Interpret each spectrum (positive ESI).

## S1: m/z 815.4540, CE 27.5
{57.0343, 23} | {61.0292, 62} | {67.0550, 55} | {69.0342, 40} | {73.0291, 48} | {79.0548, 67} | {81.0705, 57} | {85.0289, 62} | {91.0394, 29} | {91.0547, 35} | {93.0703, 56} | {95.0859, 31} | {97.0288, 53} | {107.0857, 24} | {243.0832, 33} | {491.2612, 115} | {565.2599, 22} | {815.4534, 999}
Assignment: Low-mass fragments fit 107.0857 C8H11+, 97.0288 C5H5O2+, 95.0859 C7H11+, 93.0703 C7H9+, 91.0547 C7H7+, 91.0394 C3H7O3+, 85.0289 C4H5O2+, 81.0705 C6H9+, 79.0548 C6H7+, 73.0291 C3H5O2+, 69.0342 C4H5O+, 67.0550 C5H7+, 61.0292 C2H5O2+. Commonly read as 91.0547 (benzyl or tropylium), though other structures fit.

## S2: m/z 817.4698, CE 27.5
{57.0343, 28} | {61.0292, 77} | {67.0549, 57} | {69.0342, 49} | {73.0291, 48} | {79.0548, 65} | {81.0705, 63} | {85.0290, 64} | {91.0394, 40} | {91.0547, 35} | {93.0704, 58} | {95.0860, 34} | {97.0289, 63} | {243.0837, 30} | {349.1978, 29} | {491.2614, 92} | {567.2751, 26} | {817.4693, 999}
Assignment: Low-mass fragments fit 97.0289 C5H5O2+, 95.0860 C7H11+, 93.0704 C7H9+, 91.0547 C7H7+, 91.0394 C3H7O3+, 85.0290 C4H5O2+, 81.0705 C6H9+, 79.0548 C6H7+, 73.0291 C3H5O2+, 69.0342 C4H5O+, 67.0549 C5H7+, 61.0292 C2H5O2+. Commonly read as 91.0547 (benzyl or tropylium), though other structures fit.

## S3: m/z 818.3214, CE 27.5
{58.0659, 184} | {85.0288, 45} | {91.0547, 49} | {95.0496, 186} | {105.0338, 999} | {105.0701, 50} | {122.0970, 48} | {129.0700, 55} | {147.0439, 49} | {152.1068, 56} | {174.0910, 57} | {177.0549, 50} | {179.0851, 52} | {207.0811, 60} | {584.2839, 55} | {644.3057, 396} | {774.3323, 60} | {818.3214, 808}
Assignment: Low-mass fragments fit 129.0700 C10H9+, 95.0496 C6H7O+, 58.0659 C3H8N+.

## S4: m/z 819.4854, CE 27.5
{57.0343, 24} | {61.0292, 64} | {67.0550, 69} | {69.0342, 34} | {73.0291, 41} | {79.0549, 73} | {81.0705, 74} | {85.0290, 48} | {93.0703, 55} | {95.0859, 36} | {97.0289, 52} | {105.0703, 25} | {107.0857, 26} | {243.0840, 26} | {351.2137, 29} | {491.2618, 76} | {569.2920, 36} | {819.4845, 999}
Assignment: Low-mass fragments fit 107.0857 C8H11+, 105.0703 C8H9+, 97.0289 C5H5O2+, 95.0859 C7H11+, 93.0703 C7H9+, 85.0290 C4H5O2+, 81.0705 C6H9+, 79.0549 C6H7+, 73.0291 C3H5O2+, 69.0342 C4H5O+, 67.0550 C5H7+.

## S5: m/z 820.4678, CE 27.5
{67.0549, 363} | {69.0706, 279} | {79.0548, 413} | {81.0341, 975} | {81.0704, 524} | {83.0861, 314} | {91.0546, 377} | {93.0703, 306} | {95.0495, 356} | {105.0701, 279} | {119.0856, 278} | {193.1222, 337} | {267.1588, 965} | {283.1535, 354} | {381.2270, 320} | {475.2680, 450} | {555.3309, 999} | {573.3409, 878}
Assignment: Low-mass fragments fit 119.0856 C9H11+, 105.0701 C8H9+, 95.0495 C6H7O+, 93.0703 C7H9+, 91.0546 C7H7+, 83.0861 C6H11+, 81.0704 C6H9+, 81.0341 C5H5O+, 79.0548 C6H7+, 69.0706 C5H9+, 67.0549 C5H7+. Commonly read as 91.0546 (benzyl or tropylium), though other structures fit.

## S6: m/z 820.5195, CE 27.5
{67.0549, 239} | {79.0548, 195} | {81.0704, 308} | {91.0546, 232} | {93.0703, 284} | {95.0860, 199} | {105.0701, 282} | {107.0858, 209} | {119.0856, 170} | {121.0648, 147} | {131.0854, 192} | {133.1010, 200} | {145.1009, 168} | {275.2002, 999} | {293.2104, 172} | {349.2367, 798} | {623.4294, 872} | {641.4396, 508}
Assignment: Likely arabidopside B, CCC=CCC1C(=O)C=CC1CCCCCCCC(=O)OCC(COC1OC(CO)C(O)C(O)C1O)OC(=O)CCCCCCCC1C=CC(=O)C1CC=CCC or a close isomer (C45H70O12, [M+NH4]+).
Candidates for C45H70O12 [M+NH4]+, with the chance of each: arabidopside B, CCC=CCC1C(=O)C=CC1CCCCCCCC(=O)OCC(COC1OC(CO)C(O)C(O)C1O)OC(=O)CCCCCCCC1C=CC(=O)C1CC=CCC (0.73); something else (0.27)
Peak assignments: 641.4396 = C39H61O7+ loss of C6H13NO5; 623.4294 = C39H59O6+ loss of C6H15NO6; 349.2367 = C21H33O4+; 293.2104 = C18H29O3+; 275.2002 = C18H27O2+; 145.1009 = C11H13+; 133.1010 = C10H13+; 131.0854 = C10H11+; 121.0648 = C8H9O+; 119.0856 = C9H11+; 107.0858 = C8H11+; 105.0701 = C8H9+; 95.0860 = C7H11+; 93.0703 = C7H9+; 91.0546 = C7H7+; 81.0704 = C6H9+; 79.0548 = C6H7+; 67.0549 = C5H7+

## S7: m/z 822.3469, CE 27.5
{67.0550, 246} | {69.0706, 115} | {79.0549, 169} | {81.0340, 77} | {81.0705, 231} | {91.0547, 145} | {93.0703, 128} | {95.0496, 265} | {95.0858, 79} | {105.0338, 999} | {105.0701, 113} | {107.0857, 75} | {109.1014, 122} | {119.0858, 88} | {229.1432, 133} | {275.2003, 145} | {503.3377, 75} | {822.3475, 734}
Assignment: Low-mass fragments fit 119.0858 C9H11+, 109.1014 C8H13+, 107.0857 C8H11+, 105.0701 C8H9+, 95.0858 C7H11+, 95.0496 C6H7O+, 93.0703 C7H9+, 91.0547 C7H7+, 81.0705 C6H9+, 81.0340 C5H5O+, 79.0549 C6H7+, 69.0706 C5H9+, 67.0550 C5H7+.

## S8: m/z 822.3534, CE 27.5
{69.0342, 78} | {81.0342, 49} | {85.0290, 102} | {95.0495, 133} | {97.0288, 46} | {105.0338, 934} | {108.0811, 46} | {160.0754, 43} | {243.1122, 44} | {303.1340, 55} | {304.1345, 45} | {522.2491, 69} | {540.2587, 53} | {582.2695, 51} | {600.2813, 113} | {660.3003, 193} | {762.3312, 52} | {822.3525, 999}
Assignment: Tentative composition C40H56NO17+.
Peak assignments: 822.3525 = precursor; 762.3312 = C38H52NO15+ loss of C2H4O2; 660.3003 = C34H46NO12+ loss of C6H10O5; 600.2813 = C32H42NO10+; 582.2695 = C32H40NO9+; 540.2587 = C30H38NO8+; 522.2491 = C30H36NO7+; 304.1345 = C20H18NO2+; 160.0754 = C10H10NO+; 108.0811 = C7H10N+; 105.0338 = C7H5O+; 97.0288 = C5H5O2+; 95.0495 = C6H7O+; 85.0290 = C4H5O2+; 81.0342 = C5H5O+; 69.0342 = C4H5O+

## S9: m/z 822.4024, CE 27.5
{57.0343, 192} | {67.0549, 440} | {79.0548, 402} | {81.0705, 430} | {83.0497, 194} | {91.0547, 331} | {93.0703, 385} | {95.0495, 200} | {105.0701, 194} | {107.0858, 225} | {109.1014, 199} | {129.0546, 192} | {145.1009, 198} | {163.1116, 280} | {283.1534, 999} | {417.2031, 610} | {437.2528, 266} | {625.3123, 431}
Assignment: Low-mass fragments fit 145.1009 C11H13+, 129.0546 C6H9O3+, 109.1014 C8H13+, 107.0858 C8H11+, 105.0701 C8H9+, 95.0495 C6H7O+, 93.0703 C7H9+, 91.0547 C7H7+, 83.0497 C5H7O+, 81.0705 C6H9+, 79.0548 C6H7+, 67.0549 C5H7+, 57.0343 C3H5O+. Commonly read as 91.0547 (benzyl or tropylium), though other structures fit.

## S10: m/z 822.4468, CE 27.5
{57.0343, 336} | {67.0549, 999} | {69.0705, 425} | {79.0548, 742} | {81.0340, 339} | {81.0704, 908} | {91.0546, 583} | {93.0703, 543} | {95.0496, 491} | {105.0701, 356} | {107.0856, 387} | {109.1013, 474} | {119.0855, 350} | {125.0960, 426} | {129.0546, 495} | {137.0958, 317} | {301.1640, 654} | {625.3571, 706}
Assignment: Low-mass fragments fit 129.0546 C6H9O3+, 125.0960 C8H13O+, 119.0855 C9H11+, 109.1013 C8H13+, 107.0856 C8H11+, 105.0701 C8H9+, 95.0496 C6H7O+, 93.0703 C7H9+, 91.0546 C7H7+, 81.0704 C6H9+, 81.0340 C5H5O+, 79.0548 C6H7+, 69.0705 C5H9+, 67.0549 C5H7+, 57.0343 C3H5O+. Commonly read as 91.0546 (benzyl or tropylium), though other structures fit.

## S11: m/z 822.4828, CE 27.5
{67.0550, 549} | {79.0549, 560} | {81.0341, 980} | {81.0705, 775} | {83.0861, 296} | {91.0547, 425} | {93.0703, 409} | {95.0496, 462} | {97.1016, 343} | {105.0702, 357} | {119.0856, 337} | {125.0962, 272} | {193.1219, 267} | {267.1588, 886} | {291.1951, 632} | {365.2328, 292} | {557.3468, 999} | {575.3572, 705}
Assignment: Low-mass fragments fit 125.0962 C8H13O+, 119.0856 C9H11+, 105.0702 C8H9+, 97.1016 C7H13+, 95.0496 C6H7O+, 93.0703 C7H9+, 91.0547 C7H7+, 83.0861 C6H11+, 81.0705 C6H9+, 81.0341 C5H5O+, 79.0549 C6H7+, 67.0550 C5H7+. Commonly read as 91.0547 (benzyl or tropylium), though other structures fit.

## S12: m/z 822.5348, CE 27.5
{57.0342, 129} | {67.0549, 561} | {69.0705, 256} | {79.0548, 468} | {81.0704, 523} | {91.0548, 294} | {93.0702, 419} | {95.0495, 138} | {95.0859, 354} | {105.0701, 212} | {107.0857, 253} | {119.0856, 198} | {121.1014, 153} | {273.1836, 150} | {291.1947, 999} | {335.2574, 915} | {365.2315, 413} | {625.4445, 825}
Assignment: C45H76NO12+; most likely C45H72O12 as [M+NH4]+. No structure assigned.
Peak assignments: 625.4445 = C39H61O6+ loss of C6H15NO6; 365.2315 = C21H33O5+; 335.2574 = C21H35O3+; 291.1947 = C18H27O3+; 121.1014 = C9H13+; 119.0856 = C9H11+; 107.0857 = C8H11+; 105.0701 = C8H9+; 95.0859 = C7H11+; 95.0495 = C6H7O+; 93.0702 = C7H9+; 91.0548 = C7H7+; 81.0704 = C6H9+; 79.0548 = C6H7+; 69.0705 = C5H9+; 67.0549 = C5H7+; 57.0342 = C3H5O+

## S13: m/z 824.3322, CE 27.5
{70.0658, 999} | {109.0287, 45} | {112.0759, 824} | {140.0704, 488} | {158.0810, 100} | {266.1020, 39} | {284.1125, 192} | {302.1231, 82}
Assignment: Low-mass fragments fit 112.0759 C6H10NO+, 70.0658 C4H8N+. Commonly read as 70.0658 (proline immonium), though other structures fit.

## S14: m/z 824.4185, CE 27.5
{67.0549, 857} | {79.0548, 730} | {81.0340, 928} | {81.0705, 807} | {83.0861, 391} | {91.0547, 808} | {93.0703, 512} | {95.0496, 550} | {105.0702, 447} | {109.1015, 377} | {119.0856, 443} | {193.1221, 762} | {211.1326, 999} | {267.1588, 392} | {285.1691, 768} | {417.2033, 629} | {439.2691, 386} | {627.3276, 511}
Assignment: Low-mass fragments fit 119.0856 C9H11+, 109.1015 C8H13+, 105.0702 C8H9+, 95.0496 C6H7O+, 93.0703 C7H9+, 91.0547 C7H7+, 83.0861 C6H11+, 81.0705 C6H9+, 81.0340 C5H5O+, 79.0548 C6H7+, 67.0549 C5H7+. Commonly read as 91.0547 (benzyl or tropylium), though other structures fit.

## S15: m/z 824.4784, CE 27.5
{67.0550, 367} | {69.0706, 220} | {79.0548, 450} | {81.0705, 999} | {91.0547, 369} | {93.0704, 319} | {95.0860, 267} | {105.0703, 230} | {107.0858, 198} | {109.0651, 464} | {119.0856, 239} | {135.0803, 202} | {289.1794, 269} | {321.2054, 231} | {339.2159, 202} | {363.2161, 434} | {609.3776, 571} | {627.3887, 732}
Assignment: Tentative composition C43H70NO14+.
Peak assignments: 627.3887 = C37H55O8+ loss of C6H15NO6; 363.2161 = C21H31O5+; 339.2159 = C19H31O5+; 321.2054 = C19H29O4+; 289.1794 = C18H25O3+; 135.0803 = C9H11O+; 119.0856 = C9H11+; 109.0651 = C7H9O+; 107.0858 = C8H11+; 105.0703 = C8H9+; 95.0860 = C7H11+; 93.0704 = C7H9+; 91.0547 = C7H7+; 81.0705 = C6H9+; 79.0548 = C6H7+; 69.0706 = C5H9+; 67.0550 = C5H7+

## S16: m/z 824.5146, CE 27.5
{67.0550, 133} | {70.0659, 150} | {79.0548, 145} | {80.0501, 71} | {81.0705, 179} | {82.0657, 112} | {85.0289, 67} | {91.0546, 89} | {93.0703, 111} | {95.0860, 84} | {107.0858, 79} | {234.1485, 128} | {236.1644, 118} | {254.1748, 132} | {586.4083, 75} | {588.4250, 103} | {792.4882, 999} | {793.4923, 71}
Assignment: Mass differences fit CH4O to 792.4882. Low-mass fragments fit 107.0858 C8H11+, 95.0860 C7H11+, 93.0703 C7H9+, 91.0546 C7H7+, 85.0289 C4H5O2+, 82.0657 C5H8N+, 81.0705 C6H9+, 80.0501 C5H6N+, 79.0548 C6H7+, 70.0659 C4H8N+, 67.0550 C5H7+. Commonly read as 70.0659 (proline immonium), though other structures fit.

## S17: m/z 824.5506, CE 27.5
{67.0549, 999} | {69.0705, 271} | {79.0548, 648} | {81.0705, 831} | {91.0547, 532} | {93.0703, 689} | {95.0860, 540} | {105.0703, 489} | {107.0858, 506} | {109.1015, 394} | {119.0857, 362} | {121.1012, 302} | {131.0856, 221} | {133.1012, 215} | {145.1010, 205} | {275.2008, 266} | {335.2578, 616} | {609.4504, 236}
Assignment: Low-mass fragments fit 145.1010 C11H13+, 133.1012 C10H13+, 131.0856 C10H11+, 121.1012 C9H13+, 119.0857 C9H11+, 109.1015 C8H13+, 107.0858 C8H11+, 105.0703 C8H9+, 95.0860 C7H11+, 93.0703 C7H9+, 91.0547 C7H7+, 81.0705 C6H9+, 79.0548 C6H7+, 69.0705 C5H9+, 67.0549 C5H7+. Commonly read as 91.0547 (benzyl or tropylium), though other structures fit.

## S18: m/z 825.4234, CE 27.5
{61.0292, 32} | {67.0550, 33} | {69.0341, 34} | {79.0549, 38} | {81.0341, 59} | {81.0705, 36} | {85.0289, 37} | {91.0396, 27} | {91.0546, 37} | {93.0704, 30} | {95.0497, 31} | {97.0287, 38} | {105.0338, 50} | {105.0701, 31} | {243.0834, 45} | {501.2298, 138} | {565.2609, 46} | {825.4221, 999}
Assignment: Low-mass fragments fit 105.0701 C8H9+, 97.0287 C5H5O2+, 95.0497 C6H7O+, 93.0704 C7H9+, 91.0546 C7H7+, 91.0396 C3H7O3+, 85.0289 C4H5O2+, 81.0705 C6H9+, 81.0341 C5H5O+, 79.0549 C6H7+, 69.0341 C4H5O+, 67.0550 C5H7+, 61.0292 C2H5O2+. Commonly read as 91.0546 (benzyl or tropylium), though other structures fit.

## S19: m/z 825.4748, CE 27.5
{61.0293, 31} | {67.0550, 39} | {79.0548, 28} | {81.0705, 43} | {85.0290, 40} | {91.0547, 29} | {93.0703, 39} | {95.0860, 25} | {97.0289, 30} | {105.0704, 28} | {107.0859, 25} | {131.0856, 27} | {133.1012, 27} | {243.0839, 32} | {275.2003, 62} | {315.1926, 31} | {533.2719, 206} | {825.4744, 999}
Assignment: Low-mass fragments fit 133.1012 C10H13+, 131.0856 C10H11+, 107.0859 C8H11+, 105.0704 C8H9+, 97.0289 C5H5O2+, 95.0860 C7H11+, 93.0703 C7H9+, 91.0547 C7H7+, 85.0290 C4H5O2+, 81.0705 C6H9+, 79.0548 C6H7+, 67.0550 C5H7+.

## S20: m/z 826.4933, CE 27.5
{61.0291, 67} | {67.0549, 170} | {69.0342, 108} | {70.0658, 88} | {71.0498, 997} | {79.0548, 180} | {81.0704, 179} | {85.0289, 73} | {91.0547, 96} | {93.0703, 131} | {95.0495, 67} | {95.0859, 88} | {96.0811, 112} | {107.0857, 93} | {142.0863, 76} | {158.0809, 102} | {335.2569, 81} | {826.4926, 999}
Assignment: Low-mass fragments fit 142.0863 C7H12NO2+, 107.0857 C8H11+, 96.0811 C6H10N+, 95.0859 C7H11+, 95.0495 C6H7O+, 93.0703 C7H9+, 91.0547 C7H7+, 85.0289 C4H5O2+, 81.0704 C6H9+, 79.0548 C6H7+, 71.0498 C4H7O+, 70.0658 C4H8N+, 69.0342 C4H5O+, 67.0549 C5H7+, 61.0291 C2H5O2+.

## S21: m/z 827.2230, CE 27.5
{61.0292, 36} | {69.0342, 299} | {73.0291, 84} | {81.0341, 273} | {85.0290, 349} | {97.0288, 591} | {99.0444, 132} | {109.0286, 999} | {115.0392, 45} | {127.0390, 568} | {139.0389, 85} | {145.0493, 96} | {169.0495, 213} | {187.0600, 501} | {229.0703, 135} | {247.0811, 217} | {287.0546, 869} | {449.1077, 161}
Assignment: C36H43O22+; most likely C36H42O22 as [M+H]+. No structure assigned. Likely class: Flavonoids.
Peak assignments: 449.1077 = C21H21O11+; 287.0546 = C15H11O6+; 247.0811 = C10H15O7+; 229.0703 = C10H13O6+; 187.0600 = C8H11O5+; 169.0495 = C8H9O4+; 145.0493 = C6H9O4+; 139.0389 = C7H7O3+; 127.0390 = C6H7O3+; 115.0392 = C5H7O3+; 109.0286 = C6H5O2+; 99.0444 = C5H7O2+; 97.0288 = C5H5O2+; 85.0290 = C4H5O2+; 81.0341 = C5H5O+; 73.0291 = C3H5O2+; 69.0342 = C4H5O+

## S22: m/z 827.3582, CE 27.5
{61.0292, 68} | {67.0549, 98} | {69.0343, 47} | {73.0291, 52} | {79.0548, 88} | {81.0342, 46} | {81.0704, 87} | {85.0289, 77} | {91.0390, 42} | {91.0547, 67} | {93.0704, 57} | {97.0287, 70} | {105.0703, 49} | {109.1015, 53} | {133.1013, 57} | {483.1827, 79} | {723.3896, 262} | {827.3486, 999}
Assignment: Low-mass fragments fit 133.1013 C10H13+, 109.1015 C8H13+, 105.0703 C8H9+, 97.0287 C5H5O2+, 93.0704 C7H9+, 91.0547 C7H7+, 91.0390 C3H7O3+, 85.0289 C4H5O2+, 81.0704 C6H9+, 81.0342 C5H5O+, 79.0548 C6H7+, 73.0291 C3H5O2+, 69.0343 C4H5O+, 67.0549 C5H7+, 61.0292 C2H5O2+. Commonly read as 91.0547 (benzyl or tropylium), though other structures fit.

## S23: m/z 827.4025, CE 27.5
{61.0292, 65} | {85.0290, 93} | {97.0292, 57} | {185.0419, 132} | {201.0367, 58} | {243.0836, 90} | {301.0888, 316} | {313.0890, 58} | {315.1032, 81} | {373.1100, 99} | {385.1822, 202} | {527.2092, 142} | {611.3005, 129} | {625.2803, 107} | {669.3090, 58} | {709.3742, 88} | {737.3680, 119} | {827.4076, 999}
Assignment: Tentative composition C39H64NaO17+.
Peak assignments: 827.4076 = precursor; 669.3090 = C31H50NaO14+ loss of C8H14O3; 527.2092 = C23H36NaO12+; 385.1822 = C17H30NaO8+; 373.1100 = C14H22NaO10+; 315.1032 = C21H15O3+; 313.0890 = C12H18NaO8+; 301.0888 = C11H18NaO8+; 243.0836 = C9H16NaO6+; 201.0367 = C6H10NaO6+; 185.0419 = C6H10NaO5+; 97.0292 = C5H5O2+; 85.0290 = C4H5O2+; 61.0292 = C2H5O2+

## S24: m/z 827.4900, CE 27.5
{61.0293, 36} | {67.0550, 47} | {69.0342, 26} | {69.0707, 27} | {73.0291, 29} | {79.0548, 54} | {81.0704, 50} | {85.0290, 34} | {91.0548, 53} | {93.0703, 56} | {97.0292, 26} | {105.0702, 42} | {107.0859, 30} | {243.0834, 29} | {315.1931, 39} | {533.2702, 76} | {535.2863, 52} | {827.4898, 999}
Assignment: C45H72NaO12+; most likely C45H72O12 as [M+Na]+. No structure assigned.
Peak assignments: 827.4898 = precursor; 535.2863 = C27H44NaO9+; 315.1931 = C18H28NaO3+; 243.0834 = C9H16NaO6+; 107.0859 = C8H11+; 105.0702 = C8H9+; 97.0292 = C5H5O2+; 93.0703 = C7H9+; 91.0548 = C7H7+; 85.0290 = C4H5O2+; 81.0704 = C6H9+; 79.0548 = C6H7+; 73.0291 = C3H5O2+; 69.0707 = C5H9+; 69.0342 = C4H5O+; 67.0550 = C5H7+; 61.0293 = C2H5O2+

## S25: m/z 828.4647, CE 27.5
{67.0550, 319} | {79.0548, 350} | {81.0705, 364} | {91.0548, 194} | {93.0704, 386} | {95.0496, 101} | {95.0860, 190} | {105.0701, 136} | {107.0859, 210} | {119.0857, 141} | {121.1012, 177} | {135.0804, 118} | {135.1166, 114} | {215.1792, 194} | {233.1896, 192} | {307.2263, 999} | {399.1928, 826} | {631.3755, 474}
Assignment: Low-mass fragments fit 135.1166 C10H15+, 135.0804 C9H11O+, 121.1012 C9H13+, 119.0857 C9H11+, 107.0859 C8H11+, 105.0701 C8H9+, 95.0860 C7H11+, 95.0496 C6H7O+, 93.0704 C7H9+, 91.0548 C7H7+, 81.0705 C6H9+, 79.0548 C6H7+, 67.0550 C5H7+. Commonly read as 91.0548 (benzyl or tropylium), though other structures fit.

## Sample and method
Source given for the study: Aconitum carmichaelii
Acquired on: Q Exactive
Dataset: Reference metabolome of Aconitum carmichaelii, several tissues, redundant spectra removed
